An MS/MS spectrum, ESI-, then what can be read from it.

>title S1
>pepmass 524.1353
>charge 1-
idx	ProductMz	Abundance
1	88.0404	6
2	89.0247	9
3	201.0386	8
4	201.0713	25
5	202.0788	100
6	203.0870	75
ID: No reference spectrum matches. Formula: undetermined. Low-mass fragments fit 89.0247 C3H5O3-, 88.0404 C3H6NO2-. RT 2.8 min. Collision energy 40.

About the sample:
MS platform: Thermo Orbitrap Exploris 120
Sample: run type: pooled QC; material: Tumor cells; chromatography: HILIC; Atlantis Premier BEH Z-HILIC Column (2.1 × 100 mm, 1.7 μm)
Study: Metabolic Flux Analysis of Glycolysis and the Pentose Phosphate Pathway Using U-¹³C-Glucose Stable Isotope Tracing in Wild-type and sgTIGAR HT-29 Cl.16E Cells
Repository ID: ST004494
